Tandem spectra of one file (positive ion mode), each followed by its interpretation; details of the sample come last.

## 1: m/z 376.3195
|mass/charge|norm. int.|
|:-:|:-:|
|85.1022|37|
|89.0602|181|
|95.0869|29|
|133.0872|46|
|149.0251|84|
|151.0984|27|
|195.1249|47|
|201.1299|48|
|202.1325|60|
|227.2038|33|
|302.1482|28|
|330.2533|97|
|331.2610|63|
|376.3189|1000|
By mass alone: 151.0984 C7H11N4+, 89.0602 C4H9O2+. Often a marker: 89.0602 (polyethylene glycol unit); isomers are possible. tR 5.6 min.

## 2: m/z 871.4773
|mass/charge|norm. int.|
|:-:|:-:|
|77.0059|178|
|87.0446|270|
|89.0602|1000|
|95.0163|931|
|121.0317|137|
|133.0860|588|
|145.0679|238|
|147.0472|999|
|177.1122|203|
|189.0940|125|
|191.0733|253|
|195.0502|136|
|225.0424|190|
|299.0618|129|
By mass alone: 133.0860 C6H13O3+, 89.0602 C4H9O2+, 87.0446 C4H7O2+. Often a marker: 133.0860 (polyethylene glycol unit), 89.0602 (polyethylene glycol unit); isomers are possible. tR 5.6 min.

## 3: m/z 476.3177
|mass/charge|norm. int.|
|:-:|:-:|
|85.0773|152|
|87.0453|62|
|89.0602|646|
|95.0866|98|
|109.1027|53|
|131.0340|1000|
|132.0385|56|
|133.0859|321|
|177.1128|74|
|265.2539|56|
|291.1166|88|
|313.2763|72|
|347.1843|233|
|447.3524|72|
By mass alone: 133.0859 C6H13O3+, 131.0340 C5H7O4+, 89.0602 C4H9O2+. Often a marker: 133.0859 (polyethylene glycol unit), 89.0602 (polyethylene glycol unit); isomers are possible. tR 5.8 min.

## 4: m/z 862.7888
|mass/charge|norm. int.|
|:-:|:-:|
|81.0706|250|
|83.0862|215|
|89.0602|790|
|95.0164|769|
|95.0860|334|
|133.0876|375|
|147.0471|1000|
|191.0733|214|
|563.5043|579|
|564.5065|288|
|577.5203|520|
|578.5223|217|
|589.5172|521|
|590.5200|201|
Composition C54H104NO6+; not identified further. tR 5.9 min.

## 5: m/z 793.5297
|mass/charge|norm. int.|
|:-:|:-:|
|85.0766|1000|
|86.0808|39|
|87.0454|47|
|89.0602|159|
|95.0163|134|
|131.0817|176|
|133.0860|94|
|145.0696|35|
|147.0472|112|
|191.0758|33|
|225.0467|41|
Ion formula probably C41H77O14+. Another ion of the same compound would help confirm this. Much of the strong signal is not assigned to this ion. tR 6.0 min.

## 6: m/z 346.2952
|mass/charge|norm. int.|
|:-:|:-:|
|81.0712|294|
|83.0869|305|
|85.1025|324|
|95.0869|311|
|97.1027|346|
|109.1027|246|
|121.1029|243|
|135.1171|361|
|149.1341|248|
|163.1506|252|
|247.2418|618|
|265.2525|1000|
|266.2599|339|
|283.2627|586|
Ion formula probably C19H40NO4+. The call may need more than this one scan. tR 6.1 min.

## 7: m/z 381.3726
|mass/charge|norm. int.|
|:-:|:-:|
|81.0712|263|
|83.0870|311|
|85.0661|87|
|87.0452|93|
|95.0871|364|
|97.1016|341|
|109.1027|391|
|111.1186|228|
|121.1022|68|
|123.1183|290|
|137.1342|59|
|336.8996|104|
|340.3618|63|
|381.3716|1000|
By mass alone: 97.1016 C7H13+. tR 6.3 min.

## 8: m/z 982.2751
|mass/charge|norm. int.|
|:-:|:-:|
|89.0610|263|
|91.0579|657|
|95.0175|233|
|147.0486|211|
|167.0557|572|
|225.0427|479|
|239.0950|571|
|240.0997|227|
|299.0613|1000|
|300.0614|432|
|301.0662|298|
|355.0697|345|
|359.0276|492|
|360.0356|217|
Reads as siloxane background ion. tR 6.4 min.

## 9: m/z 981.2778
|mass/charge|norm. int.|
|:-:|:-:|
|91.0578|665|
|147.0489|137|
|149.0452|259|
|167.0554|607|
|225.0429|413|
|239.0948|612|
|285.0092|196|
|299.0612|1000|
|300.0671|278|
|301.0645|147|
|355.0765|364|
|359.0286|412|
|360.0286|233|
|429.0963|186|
Reads as siloxane background ion. tR 6.7 min.

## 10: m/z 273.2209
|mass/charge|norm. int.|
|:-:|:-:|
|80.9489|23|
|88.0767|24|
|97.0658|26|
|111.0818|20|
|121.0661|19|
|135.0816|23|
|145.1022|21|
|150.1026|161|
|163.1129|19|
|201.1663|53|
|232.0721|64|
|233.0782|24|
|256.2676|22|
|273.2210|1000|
Ion formula probably C19H29O+. A better scan would help confirm this. tR 7.6 min.

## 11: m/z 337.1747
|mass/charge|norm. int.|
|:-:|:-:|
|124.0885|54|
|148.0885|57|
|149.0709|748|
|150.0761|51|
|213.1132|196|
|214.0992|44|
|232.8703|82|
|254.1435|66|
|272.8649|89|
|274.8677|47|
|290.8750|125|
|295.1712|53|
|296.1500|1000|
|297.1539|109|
By mass alone: 149.0709 C8H9N2O+. Candidate ion formulas, none certain: C17H25N2O5+, score 0.12. tR 7.8 min.

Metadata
Listed for the study as a whole: Homo sapiens, environmental samples
MS platform: Orbitrap (Q-Exactive)
Preparation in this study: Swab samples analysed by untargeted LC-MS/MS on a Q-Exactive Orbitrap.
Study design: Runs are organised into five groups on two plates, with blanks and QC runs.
Material: swab
